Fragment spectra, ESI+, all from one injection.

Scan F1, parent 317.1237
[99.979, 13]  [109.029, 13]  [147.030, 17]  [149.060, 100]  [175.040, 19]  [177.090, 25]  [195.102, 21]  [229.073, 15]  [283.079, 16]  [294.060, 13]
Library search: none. Tentative formulas, best first: C15H17N4O4+, score 0.31. Elutes at 2.1 min.

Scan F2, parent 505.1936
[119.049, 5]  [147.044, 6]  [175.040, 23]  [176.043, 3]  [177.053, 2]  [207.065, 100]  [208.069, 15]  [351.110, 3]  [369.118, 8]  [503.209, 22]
[M+H]+ of C22H32O13; a weak lead is COc1cc(C=CC(=O)OCC2OC(OCC(O)C(C)(O)CO)C(O)C(O)C2O)cc(OC)c1O or something close to it. Class: Fatty Acyls. Elutes at 2.1 min.
Peak formulas, by exact mass: m/z 369.118 C17H21O9+ | m/z 207.065 C11H11O4+ | m/z 175.040 C10H7O3+ | m/z 147.044 C9H7O2+ | m/z 119.049 C8H7O+
Structure candidates for C22H32O13 [M+H]+, most likely first: COc1cc(C=CC(=O)OCC2OC(OCC(O)C(C)(O)CO)C(O)C(O)C2O)cc(OC)c1O: 0.25 | COc1cc(C=CC(=O)OCC2OC(OCC(C)(O)C(O)CO)C(O)C(O)C2O)cc(OC)c1O: 0.10 | not listed: 0.65

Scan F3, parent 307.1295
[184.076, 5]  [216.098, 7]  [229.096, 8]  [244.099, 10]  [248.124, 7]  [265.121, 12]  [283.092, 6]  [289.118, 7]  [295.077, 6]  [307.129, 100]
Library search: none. Formula: undetermined. Precursor loses H2O to 289.118. Elutes at 2.2 min.

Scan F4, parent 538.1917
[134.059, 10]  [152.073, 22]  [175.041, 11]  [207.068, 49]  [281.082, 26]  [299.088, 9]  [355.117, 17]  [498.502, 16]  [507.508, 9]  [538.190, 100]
Likely formula C25H31NO12 ([M+H]+, ion C25H32NO12+). A better scan would help confirm this. Elutes at 2.2 min.
Peak formulas, by exact mass: m/z 538.190 C25H32NO12+ precursor | m/z 355.117 C20H19O6+ | m/z 281.082 C17H13O4+ | m/z 134.059 C8H8NO+
Structure candidates for C25H31NO12 [M+H]+, most likely first: COc1cc(C=CC(=O)OCC2OC(OCc3cnc(C)c(O)c3CO)C(O)C(O)C2O)cc(OC)c1O (in silico): 0.16 | not listed: 0.84

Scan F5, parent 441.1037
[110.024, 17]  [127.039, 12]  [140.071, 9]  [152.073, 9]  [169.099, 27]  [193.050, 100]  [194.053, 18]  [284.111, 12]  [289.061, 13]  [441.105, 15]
Likely formula C19H20O12 ([M+H]+, ion C19H21O12+). A better scan would help confirm this. Elutes at 2.2 min.
Peak formulas, by exact mass: m/z 441.105 C19H21O12+ precursor | m/z 193.050 C10H9O4+ | m/z 127.039 C6H7O3+

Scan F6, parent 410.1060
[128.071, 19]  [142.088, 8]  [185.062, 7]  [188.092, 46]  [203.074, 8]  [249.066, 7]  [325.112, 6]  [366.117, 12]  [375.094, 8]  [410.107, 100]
Best ion formula, uncertain: C18H20NO10+. A better scan would help confirm this. Elutes at 2.2 min.
Peak formulas, by exact mass: m/z 410.107 C18H20NO10+ precursor | m/z 366.117 C17H20NO8+ (loss of CO2) | m/z 188.092 C8H14NO4+ | m/z 128.071 C6H10NO2+

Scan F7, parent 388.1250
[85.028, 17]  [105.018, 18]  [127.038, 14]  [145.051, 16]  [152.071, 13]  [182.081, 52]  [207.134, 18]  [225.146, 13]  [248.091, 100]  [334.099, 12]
Likely formula C16H21NO10 ([M+H]+, ion C16H22NO10+). Elutes at 2.2 min.
Peak formulas, by exact mass: m/z 248.091 C13H14NO4+ | m/z 225.146 C13H21O3+ | m/z 182.081 C9H12NO3+ | m/z 152.071 C8H10NO2+ | m/z 127.038 C6H7O3+ | m/z 105.018 C3H5O4+ | m/z 85.028 C4H5O2+

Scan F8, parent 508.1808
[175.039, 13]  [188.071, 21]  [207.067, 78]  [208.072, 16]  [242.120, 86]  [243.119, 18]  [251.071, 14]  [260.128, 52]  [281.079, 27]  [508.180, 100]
Best ion formula, uncertain: C24H30NO11+. Elutes at 2.2 min.
Peak formulas, by exact mass: m/z 508.180 C24H30NO11+ precursor | m/z 281.079 C17H13O4+ | m/z 260.128 C15H18NO3+ | m/z 251.071 C16H11O3+ | m/z 188.071 C11H10NO2+ | m/z 175.039 C10H7O3+

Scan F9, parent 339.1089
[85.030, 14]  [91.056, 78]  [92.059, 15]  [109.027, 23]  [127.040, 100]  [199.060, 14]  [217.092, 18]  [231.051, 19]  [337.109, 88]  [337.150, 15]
Best ion formula, uncertain: C16H19O8+. A better scan would help confirm this. Elutes at 2.3 min.

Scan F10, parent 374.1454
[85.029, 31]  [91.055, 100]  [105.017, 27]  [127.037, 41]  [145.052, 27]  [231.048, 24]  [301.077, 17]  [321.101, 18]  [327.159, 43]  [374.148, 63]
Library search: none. Formula: undetermined. Fragments with one fitting formula: 105.017 C3H5O4+, 91.055 C7H7+, 85.029 C4H5O2+. Possible markers: 91.055 (benzyl or tropylium). Elutes at 2.3 min.

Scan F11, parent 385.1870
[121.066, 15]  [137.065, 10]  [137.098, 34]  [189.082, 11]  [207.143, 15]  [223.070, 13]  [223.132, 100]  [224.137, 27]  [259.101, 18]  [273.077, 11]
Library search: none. Formula: undetermined. Precursor loses C6H10O5 to 223.132. Fragments with one fitting formula: 121.066 C8H9O+. Elutes at 2.3 min.

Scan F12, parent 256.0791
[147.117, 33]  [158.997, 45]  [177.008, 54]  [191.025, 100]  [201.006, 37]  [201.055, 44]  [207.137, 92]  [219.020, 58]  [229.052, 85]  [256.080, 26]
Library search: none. Formula: undetermined. Elutes at 2.3 min.

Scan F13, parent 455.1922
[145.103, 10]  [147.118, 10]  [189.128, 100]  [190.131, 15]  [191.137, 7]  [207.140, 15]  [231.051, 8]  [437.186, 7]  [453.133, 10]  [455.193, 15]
Best ion formula, uncertain: C22H31O10+. Elutes at 2.3 min.
Peak formulas, by exact mass: m/z 455.193 C22H31O10+ precursor | m/z 231.051 C9H11O7+ | m/z 189.128 C13H17O+ | m/z 147.118 C11H15+

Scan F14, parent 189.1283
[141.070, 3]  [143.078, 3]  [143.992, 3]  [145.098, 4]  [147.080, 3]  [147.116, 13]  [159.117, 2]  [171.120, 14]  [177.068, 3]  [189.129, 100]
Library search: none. Formula: undetermined. Precursor loses CH2O to 159.117. Fragments with one fitting formula: 159.117 C12H15+. Elutes at 2.3 min.

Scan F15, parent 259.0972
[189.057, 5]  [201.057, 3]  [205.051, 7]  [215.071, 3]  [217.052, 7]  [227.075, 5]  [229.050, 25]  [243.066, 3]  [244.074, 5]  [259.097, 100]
Likely formula C15H14O4 ([M+H]+, ion C15H15O4+). Elutes at 2.3 min.
Peak formulas, by exact mass: m/z 259.097 C15H15O4+ precursor | m/z 243.066 C14H11O4+ (loss of CH4) | m/z 229.050 C13H9O4+ (loss of C2H6) | m/z 215.071 C13H11O3+ (loss of C2H4O) | m/z 205.051 C11H9O4+ (loss of C4H6)
Structure candidates for C15H14O4 [M+H]+, most likely first: Xanthoxyletin, COc1c2c(cc3oc(=O)ccc13)OC(C)(C)C=C2: 0.24 | 5-Methoxyseselin, COc1cc2c(c3oc(=O)ccc13)C=CC(C)(C)O2: 0.07 | not listed: 0.69

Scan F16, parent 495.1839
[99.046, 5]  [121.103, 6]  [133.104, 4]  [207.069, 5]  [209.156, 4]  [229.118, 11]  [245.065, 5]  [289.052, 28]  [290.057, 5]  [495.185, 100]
Likely formula C22H32O11 ([M+Na]+, ion C22H32NaO11+). A better scan would help confirm this. Elutes at 2.3 min.
Peak formulas, by exact mass: m/z 495.185 C22H32NaO11+ precursor | m/z 289.052 C9H14NaO9+ | m/z 245.065 C10H13O7+ | m/z 229.118 C13H18NaO2+

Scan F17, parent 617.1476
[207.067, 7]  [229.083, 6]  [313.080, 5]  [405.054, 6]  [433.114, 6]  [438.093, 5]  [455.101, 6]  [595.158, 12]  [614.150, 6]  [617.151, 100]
Best ion formula, uncertain: C27H30NaO15+. Elutes at 2.3 min.

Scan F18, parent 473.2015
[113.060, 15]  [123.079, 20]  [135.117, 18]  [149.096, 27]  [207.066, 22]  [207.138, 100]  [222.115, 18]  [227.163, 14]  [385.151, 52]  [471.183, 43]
Best ion formula, uncertain: C22H33O11+. Elutes at 2.3 min.
Peak formulas, by exact mass: m/z 385.151 C18H25O9+ (loss of C4H8O2) | m/z 227.163 C13H23O3+ | m/z 207.138 C13H19O2+ | m/z 207.066 C11H11O4+ | m/z 149.096 C10H13O+ | m/z 135.117 C10H15+ | m/z 123.079 C8H11O+ | m/z 113.060 C6H9O2+

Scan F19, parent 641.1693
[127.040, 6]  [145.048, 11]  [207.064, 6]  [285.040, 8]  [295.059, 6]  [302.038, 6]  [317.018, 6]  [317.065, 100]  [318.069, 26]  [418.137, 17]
Likely formula C28H32O17 ([M+H]+, ion C28H33O17+). Elutes at 2.4 min.
Peak formulas, by exact mass: m/z 317.065 C16H13O7+ | m/z 295.059 C17H11O5+ | m/z 285.040 C15H9O6+ | m/z 207.064 C11H11O4+ | m/z 145.048 C6H9O4+ | m/z 127.040 C6H7O3+
Structure candidates for C28H32O17 [M+H]+, most likely first: Isorhamnetin 3-gentiobioside, COc1cc(-c2oc3cc(O)cc(O)c3c(=O)c2OC2OC(COC3OC(CO)C(O)C(O)C3O)C(O)C(O)C2O)ccc1O: 0.19 | Isorhamnetin 3-sophoroside, COc1cc(-c2oc3cc(O)cc(O)c3c(=O)c2OC2OC(CO)C(O)C(O)C2OC2OC(CO)C(O)C(O)C2O)ccc1O: 0.07 | not listed: 0.74

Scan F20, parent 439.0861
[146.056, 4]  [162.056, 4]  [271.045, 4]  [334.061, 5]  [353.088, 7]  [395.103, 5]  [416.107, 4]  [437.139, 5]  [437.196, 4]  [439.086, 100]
Best ion formula, uncertain: C17H20NaO12+. A better scan would help confirm this. Elutes at 2.4 min.

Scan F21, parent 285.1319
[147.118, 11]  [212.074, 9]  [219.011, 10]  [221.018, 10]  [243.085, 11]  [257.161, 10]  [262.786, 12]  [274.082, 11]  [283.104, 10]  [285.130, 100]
Best ion formula, uncertain: C14H21O6+. Another ion of the same compound would help confirm this. Elutes at 2.4 min.

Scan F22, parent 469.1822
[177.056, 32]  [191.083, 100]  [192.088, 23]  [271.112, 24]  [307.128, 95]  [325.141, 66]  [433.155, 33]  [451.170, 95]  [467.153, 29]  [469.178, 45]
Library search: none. Formula: undetermined. Precursor loses H2O to 451.170, C6H10O5 to 307.128. Elutes at 2.5 min.

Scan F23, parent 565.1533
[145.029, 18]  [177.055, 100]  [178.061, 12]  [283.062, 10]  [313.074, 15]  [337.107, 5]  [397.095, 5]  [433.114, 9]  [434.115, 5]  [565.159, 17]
Best ion formula, uncertain: C26H29O14+. Elutes at 2.5 min.
Peak formulas, by exact mass: m/z 565.159 C26H29O14+ precursor | m/z 433.114 C21H21O10+ | m/z 337.107 C20H17O5+ | m/z 313.074 C10H17O11+ | m/z 283.062 C16H11O5+ | m/z 177.055 C10H9O3+ | m/z 145.029 C9H5O2+

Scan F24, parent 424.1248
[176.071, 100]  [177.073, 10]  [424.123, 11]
Likely formula C19H21NO10 ([M+H]+, ion C19H22NO10+). Elutes at 2.5 min.
Peak formulas, by exact mass: m/z 424.123 C19H22NO10+ precursor | m/z 176.071 C10H10NO2+
Structure candidates for C19H21NO10 [M+H]+, most likely first: Cn1c(=O)cc(OC2OC(COC(=O)CC(=O)O)C(O)C(O)C2O)c2ccccc21 (in silico): 0.14 | not listed: 0.86

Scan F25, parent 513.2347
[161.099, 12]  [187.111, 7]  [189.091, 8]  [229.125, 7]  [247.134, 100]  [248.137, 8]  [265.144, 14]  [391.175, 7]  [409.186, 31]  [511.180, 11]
Likely formula C25H36O11 ([M+H]+, ion C25H37O11+). Elutes at 2.5 min.
Peak formulas, by exact mass: m/z 409.186 C21H29O8+ | m/z 391.175 C21H27O7+ | m/z 265.144 C15H21O4+ | m/z 247.134 C15H19O3+ | m/z 189.091 C12H13O2+ | m/z 187.111 C13H15O+

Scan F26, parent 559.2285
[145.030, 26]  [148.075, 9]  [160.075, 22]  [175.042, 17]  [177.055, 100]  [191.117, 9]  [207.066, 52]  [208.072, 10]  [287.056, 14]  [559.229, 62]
Likely formula C28H34N2O10 ([M+H]+, ion C28H35N2O10+). A better scan would help confirm this. Elutes at 2.5 min.
Peak formulas, by exact mass: m/z 559.229 C28H35N2O10+ precursor | m/z 287.056 C15H11O6+ | m/z 207.066 C11H11O4+ | m/z 191.117 C11H15N2O+ | m/z 177.055 C10H9O3+ | m/z 160.075 C10H10NO+ | m/z 148.075 C9H10NO+
Structure candidates for C28H34N2O10 [M+H]+, most likely first: CNCCc1c[nH]c2ccc(OC3OC(COC(=O)C=Cc4cc(OC)c(O)c(OC)c4)C(O)C(O)C3O)cc12 (in silico): 0.12 | not listed: 0.88

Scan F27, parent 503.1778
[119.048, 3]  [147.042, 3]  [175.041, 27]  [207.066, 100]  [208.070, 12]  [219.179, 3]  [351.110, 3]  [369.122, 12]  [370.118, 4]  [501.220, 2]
Best ion formula, uncertain: C22H31O13+. A better scan would help confirm this. Elutes at 2.5 min.
Peak formulas, by exact mass: m/z 207.066 C11H11O4+

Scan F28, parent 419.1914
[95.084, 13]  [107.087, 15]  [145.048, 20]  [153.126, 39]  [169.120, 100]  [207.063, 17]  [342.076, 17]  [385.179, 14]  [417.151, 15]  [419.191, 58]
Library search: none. Formula: undetermined. Precursor loses C12H20O10 to 95.084. Elutes at 2.5 min.

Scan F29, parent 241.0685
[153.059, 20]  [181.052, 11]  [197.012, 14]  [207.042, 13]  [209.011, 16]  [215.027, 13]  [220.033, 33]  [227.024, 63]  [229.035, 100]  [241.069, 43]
Best ion formula, uncertain: C9H14NaO6+. A better scan would help confirm this. Much of the strong signal is not assigned to this ion. Elutes at 2.5 min.

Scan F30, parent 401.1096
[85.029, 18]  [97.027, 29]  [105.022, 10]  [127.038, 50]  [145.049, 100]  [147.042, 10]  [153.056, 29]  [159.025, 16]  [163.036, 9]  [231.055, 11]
Best ion formula, uncertain: C17H21O11+. A better scan would help confirm this. Elutes at 2.5 min.
Peak formulas, by exact mass: m/z 145.049 C6H9O4+ | m/z 127.038 C6H7O3+ | m/z 97.027 C5H5O2+ | m/z 85.029 C4H5O2+

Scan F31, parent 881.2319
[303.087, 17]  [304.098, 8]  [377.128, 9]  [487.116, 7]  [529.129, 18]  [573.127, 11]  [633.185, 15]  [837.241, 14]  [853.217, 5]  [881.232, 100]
Best ion formula, uncertain: C37H46NaO23+. Elutes at 2.5 min.
Peak formulas, by exact mass: m/z 881.232 C37H46NaO23+ precursor | m/z 837.241 C36H46NaO21+ (loss of CO2) | m/z 303.087 C16H15O6+

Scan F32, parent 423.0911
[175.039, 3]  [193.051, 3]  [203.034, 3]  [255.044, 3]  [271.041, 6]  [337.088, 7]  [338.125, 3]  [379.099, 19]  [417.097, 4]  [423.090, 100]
Best ion formula, uncertain: C17H20NaO11+. A better scan would help confirm this. Elutes at 2.5 min.
Peak formulas, by exact mass: m/z 423.090 C17H20NaO11+ precursor | m/z 379.099 C16H20NaO9+ (loss of CO2) | m/z 337.088 C14H18NaO8+ (loss of C3H2O3) | m/z 271.041 C9H12NaO8+ | m/z 203.034 C11H7O4+ | m/z 193.051 C10H9O4+ | m/z 175.039 C10H7O3+

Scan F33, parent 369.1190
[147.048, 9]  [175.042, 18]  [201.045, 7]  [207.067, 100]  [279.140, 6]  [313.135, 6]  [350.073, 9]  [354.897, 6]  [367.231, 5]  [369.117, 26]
The ion is C17H21O9+. A better scan would help confirm this. Elutes at 2.6 min.

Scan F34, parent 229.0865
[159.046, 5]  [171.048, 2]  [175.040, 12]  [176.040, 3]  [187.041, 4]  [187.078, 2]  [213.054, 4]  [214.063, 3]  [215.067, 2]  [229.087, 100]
Likely formula C14H12O3 ([M+H]+, ion C14H13O3+). A better scan would help confirm this. Elutes at 2.6 min.
Peak formulas, by exact mass: m/z 229.087 C14H13O3+ precursor | m/z 213.054 C13H9O3+ (loss of CH4) | m/z 175.040 C10H7O3+ (loss of C4H6)
Structure candidates for C14H12O3 [M+H]+, most likely first: Seselin, CC1(C)C=Cc2c(ccc3ccc(=O)oc23)O1: 0.08 | angenomalin, C=C(C)C1Cc2c(ccc3ccc(=O)oc23)O1: 0.07 | not listed: 0.85

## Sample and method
Sample origin: Citrus sinensis
Instrument: maXis 4G
Preparation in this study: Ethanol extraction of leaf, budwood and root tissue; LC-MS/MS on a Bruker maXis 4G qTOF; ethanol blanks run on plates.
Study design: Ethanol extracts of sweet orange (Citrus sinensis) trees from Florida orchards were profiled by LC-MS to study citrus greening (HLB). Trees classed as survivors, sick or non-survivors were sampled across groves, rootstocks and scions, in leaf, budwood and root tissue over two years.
This injection: disease rating: 3; material: Leaf; strain: Hamlin scion; setting: orchard grove; genotype: rootstock Swingle; extract: ethanol
Data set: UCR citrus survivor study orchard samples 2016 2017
